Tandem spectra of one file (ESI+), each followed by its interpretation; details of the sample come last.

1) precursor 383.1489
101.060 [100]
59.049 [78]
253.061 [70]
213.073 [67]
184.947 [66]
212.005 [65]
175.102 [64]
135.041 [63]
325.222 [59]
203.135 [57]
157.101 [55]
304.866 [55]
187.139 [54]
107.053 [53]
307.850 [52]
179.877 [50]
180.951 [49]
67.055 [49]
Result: Ion formula probably C22H23O6+. Retention time: 426 s.

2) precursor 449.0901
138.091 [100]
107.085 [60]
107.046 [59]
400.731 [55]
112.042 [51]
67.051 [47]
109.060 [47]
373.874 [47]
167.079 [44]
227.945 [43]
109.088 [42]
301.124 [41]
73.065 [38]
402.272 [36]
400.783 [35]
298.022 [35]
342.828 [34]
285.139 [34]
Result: Small ions: 138.091 C8H12NO+, 107.085 C8H11+, 73.065 C4H9O+. Retention time: 431 s.

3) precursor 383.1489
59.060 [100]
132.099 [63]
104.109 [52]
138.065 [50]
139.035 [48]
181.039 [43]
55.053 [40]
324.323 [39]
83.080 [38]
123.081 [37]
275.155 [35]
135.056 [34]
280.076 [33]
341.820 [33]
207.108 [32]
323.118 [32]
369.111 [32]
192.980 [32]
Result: Small ions: 138.065 C6H8N3O+, 59.060 C2H7N2+, 55.053 C4H7+. Retention time: 437 s.

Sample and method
Sample origin: Homo sapiens
Acquired on: 6520 Quadrupole Time-of-Flight LC/MS
Preparation in this study: Curcumin incubated with human liver microsomes in vitro; analysed by LC-QTOF MS on an Agilent 6520.
Study design: In vitro metabolism of curcumin by human liver microsomes, analysed by LC-MS to detect curcumin metabolites.
Setting: in vitro incubation
Treatment: curcumin
Material: human liver microsomes
Project: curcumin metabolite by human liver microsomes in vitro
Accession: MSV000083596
